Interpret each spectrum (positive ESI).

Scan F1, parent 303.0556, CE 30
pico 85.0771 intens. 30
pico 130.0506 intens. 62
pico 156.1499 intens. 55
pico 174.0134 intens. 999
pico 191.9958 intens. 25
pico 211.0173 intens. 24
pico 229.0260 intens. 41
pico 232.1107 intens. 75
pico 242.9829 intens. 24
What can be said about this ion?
Losses from the precursor: C5H7NO3 to 174.0134. No formula scored well. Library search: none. Observed at 2.0 min.

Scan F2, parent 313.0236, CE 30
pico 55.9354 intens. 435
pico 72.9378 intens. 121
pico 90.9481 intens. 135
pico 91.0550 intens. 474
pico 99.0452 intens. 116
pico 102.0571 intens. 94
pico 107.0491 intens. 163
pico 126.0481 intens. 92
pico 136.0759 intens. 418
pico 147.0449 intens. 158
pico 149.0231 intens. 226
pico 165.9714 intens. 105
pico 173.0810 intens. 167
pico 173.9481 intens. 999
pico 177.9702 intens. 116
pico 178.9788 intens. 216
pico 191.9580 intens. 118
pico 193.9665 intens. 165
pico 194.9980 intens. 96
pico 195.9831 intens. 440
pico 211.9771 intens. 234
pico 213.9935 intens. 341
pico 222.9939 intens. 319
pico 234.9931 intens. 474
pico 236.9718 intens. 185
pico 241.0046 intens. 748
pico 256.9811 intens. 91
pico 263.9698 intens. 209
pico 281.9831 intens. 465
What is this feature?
Probably not a sample metabolite as such: iron adduct ion, FeC12H14N2O3Na+. Estimated probability 0.71. Observed at 2.2 min.

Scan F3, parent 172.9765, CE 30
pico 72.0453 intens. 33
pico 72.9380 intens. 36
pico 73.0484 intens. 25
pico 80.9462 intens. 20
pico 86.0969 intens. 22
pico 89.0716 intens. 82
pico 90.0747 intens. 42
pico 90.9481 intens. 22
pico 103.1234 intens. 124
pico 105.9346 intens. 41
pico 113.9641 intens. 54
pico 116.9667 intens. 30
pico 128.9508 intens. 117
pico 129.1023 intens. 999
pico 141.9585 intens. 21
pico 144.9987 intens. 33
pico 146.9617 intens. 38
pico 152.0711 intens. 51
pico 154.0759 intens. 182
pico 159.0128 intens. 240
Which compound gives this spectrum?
No formula scored well. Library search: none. Observed at 1.9 min.

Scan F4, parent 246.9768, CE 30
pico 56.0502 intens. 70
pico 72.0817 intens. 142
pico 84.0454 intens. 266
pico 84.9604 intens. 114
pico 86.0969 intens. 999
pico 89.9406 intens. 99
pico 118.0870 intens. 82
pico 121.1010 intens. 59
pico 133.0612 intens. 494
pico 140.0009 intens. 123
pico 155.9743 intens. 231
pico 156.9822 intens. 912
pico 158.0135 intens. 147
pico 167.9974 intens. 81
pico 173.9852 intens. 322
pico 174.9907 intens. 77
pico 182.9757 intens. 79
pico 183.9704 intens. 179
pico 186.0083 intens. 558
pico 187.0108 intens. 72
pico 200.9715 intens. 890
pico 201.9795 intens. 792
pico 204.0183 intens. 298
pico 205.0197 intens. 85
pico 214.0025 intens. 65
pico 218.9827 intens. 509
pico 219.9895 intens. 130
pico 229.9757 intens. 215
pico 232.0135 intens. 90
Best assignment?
Losses from the precursor: CO to 218.9827, CH2O2 to 200.9715. No formula scored well. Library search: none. Observed at 2.0 min.

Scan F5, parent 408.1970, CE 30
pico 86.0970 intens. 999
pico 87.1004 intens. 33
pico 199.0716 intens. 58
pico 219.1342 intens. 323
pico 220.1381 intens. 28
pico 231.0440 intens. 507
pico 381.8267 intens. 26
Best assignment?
Low-mass fragments fit 86.0970 C5H12N+. Ranked ion formulas (unconfirmed): C17H34N3O4S2+, score 0.20. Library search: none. Observed at 2.1 min.

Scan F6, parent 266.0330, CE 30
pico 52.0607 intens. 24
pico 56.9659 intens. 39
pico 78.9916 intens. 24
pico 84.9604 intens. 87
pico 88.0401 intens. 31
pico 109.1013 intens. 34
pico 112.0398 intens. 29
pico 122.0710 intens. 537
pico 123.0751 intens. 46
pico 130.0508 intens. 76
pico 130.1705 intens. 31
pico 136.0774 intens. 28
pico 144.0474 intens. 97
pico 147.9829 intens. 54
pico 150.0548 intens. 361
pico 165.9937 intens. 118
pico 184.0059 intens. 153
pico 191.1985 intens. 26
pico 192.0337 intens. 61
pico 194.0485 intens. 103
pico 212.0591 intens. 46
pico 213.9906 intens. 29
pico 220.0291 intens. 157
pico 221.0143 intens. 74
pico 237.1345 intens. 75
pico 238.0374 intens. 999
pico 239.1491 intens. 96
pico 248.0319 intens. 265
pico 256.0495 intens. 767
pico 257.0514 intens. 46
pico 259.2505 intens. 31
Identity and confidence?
Probably not a sample metabolite as such: calcium adduct ion, CaC10H12NO5+. This scan alone may not settle the call. Estimated probability 0.88. Observed at 2.2 min.

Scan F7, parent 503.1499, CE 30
pico 84.0454 intens. 136 <C4H6NO+>
pico 102.0551 intens. 27
pico 119.0495 intens. 24
pico 123.0443 intens. 69 <C7H7O2+>
pico 130.0494 intens. 70 <C5H8NO3+>
pico 136.0759 intens. 610 <C8H10NO+>
pico 137.0796 intens. 21
pico 147.0437 intens. 47 <C9H7O2+>
pico 165.0545 intens. 973 <C9H9O3+>
pico 166.0587 intens. 42
pico 174.0399 intens. 60 <C6H8NO5+>
pico 182.0822 intens. 999 <C9H12NO3+>
pico 183.0833 intens. 58
pico 194.0459 intens. 50 <C9H8NO4+>
pico 212.0559 intens. 123 <C9H10NO5+>
pico 222.0396 intens. 60
pico 240.0498 intens. 202
pico 258.0628 intens. 285 <C10H12NO7+>
pico 259.0645 intens. 20
pico 276.0737 intens. 146
pico 286.0555 intens. 67
pico 304.0668 intens. 29
Best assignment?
Tentative composition C20H27N2O13+. Estimated probability 0.58. Observed at 2.2 min.
Ranked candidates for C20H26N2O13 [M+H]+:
O=C(O)CCC(NC(=O)C(O)C(O)C(O)C(O)C(=O)O)C(=O)NC(Cc1ccc(O)cc1)C(=O)O (in silico): 13%
other: 87%

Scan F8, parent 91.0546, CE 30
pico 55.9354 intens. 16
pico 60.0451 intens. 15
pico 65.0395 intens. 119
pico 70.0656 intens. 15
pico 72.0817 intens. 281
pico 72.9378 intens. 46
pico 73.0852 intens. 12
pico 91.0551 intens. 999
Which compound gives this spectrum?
No formula scored well. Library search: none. Observed at 2.2 min.

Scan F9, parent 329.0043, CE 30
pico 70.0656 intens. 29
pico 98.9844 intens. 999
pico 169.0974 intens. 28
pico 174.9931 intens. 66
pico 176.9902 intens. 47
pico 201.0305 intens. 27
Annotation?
Ranked ion formulas (unconfirmed): C6H11N4O8P2+, score 0.28. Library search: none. Observed at 2.2 min.

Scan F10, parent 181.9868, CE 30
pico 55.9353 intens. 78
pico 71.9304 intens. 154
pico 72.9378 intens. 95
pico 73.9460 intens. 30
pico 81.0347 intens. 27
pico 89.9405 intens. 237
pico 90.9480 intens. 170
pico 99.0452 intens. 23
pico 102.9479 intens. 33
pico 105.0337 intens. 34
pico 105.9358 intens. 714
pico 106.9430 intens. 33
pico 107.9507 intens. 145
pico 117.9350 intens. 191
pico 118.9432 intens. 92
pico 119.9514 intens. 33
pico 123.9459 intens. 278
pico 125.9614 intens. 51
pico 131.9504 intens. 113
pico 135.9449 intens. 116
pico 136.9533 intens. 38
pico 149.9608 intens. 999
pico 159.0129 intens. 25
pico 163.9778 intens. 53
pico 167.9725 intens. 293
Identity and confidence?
Reads as inorganic or metal-containing ion. Estimated probability 0.80. Observed at 2.0 min.

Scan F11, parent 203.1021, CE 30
pico 57.0344 intens. 27
pico 74.0608 intens. 954 <C3H8NO+>
pico 84.0453 intens. 180 <C4H6NO+>
pico 85.0289 intens. 20
pico 129.1384 intens. 56
pico 130.0495 intens. 999 <C5H8NO3+ loss of C3H7NO>
pico 131.0541 intens. 28
pico 158.1289 intens. 21
pico 161.0968 intens. 26
Best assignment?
Tentative composition C8H15N2O4+. This ion alone may not settle the call. Estimated probability 0.89. Observed at 2.0 min.

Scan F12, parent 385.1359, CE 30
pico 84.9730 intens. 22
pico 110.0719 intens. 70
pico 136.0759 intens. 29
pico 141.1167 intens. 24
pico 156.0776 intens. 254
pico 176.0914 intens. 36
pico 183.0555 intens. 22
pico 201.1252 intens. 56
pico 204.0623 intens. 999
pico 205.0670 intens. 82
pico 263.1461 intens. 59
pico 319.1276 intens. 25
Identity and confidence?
The ion is C18H22N2NaO6+. This ion alone may not settle the call. Observed at 2.2 min.

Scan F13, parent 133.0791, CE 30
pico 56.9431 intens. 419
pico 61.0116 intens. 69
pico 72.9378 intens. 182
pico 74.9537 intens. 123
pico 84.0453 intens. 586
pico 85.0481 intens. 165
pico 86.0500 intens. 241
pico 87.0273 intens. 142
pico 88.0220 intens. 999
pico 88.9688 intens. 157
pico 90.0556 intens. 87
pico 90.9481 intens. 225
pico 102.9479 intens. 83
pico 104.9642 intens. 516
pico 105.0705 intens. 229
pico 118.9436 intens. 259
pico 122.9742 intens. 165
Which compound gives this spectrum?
Losses from the precursor: C2H7N to 88.0220. No formula scored well. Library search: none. Observed at 2.0 min.

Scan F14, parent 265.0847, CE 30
pico 57.0484 intens. 38
pico 70.0656 intens. 50 <C4H8N+>
pico 84.0454 intens. 171 <C4H6NO+>
pico 85.0526 intens. 79
pico 93.0273 intens. 39
pico 98.0607 intens. 109 <C5H8NO+>
pico 102.0376 intens. 52 <C4H8NS+>
pico 116.0710 intens. 890 <C5H10NO2+>
pico 122.0712 intens. 999
pico 128.0350 intens. 59 <C5H6NO3+>
pico 144.0474 intens. 251 <C6H10NOS+>
pico 146.9537 intens. 75
pico 148.0429 intens. 201 <C5H10NO2S+>
pico 156.9824 intens. 57
pico 188.8483 intens. 54
pico 205.0643 intens. 79 <C7H13N2O3S+ loss of C2H4O2>
pico 208.9539 intens. 153
pico 212.0152 intens. 42
pico 219.0794 intens. 47
pico 265.0879 intens. 72 <precursor>
Annotation?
Likely formula C9H16N2O5S ([M+H]+, ion C9H17N2O5S+). Likely class: Carboxylic acids and derivatives. Estimated probability 0.94. Observed at 2.0 min.
Ranked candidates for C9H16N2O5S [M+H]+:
CC(NC(=O)C(C)SCC(N)C(=O)O)C(=O)O (in silico): 12%
other: 88%

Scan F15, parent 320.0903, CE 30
pico 68.0504 intens. 29
pico 76.0224 intens. 438 <C2H6NS+>
pico 84.0454 intens. 172 <C4H6NO+>
pico 88.0222 intens. 858 <C3H6NS+>
pico 114.0553 intens. 560 <C5H8NO2+>
pico 116.0164 intens. 38
pico 142.0499 intens. 999 <C6H8NO3+>
pico 143.0540 intens. 32
pico 144.0115 intens. 82 <C5H6NO2S+>
pico 162.0217 intens. 719
pico 163.0239 intens. 25
pico 174.0219 intens. 208 <C6H8NO3S+>
pico 179.0491 intens. 802 <C5H11N2O3S+>
pico 180.0509 intens. 25
pico 191.0480 intens. 879
pico 192.0513 intens. 35
Identity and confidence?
Likely formula C11H17N3O6S ([M+H]+, ion C11H18N3O6S+). Likely class: Carboxylic acids and derivatives. Estimated probability 0.86. Observed at 2.2 min.
Ranked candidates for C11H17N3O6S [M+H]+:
NC(CSCN1C(=O)CCC1C(=O)O)C(=O)NCC(=O)O: 19%
other: 81%

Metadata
Sample origin: Homo sapiens
Mass spectrometer: Agilent 6545 QTOF
Sample metadata: strain: MDA-MB-231; material: breast cancer cells; genotype: KDM2B knockdown (shKDM2B); extract: 80% methanol; chromatography: Reversed phase; Agilent InfityLab Poroshell 120 SB-C18 (100 x 2.1mm, 2.7um)
Data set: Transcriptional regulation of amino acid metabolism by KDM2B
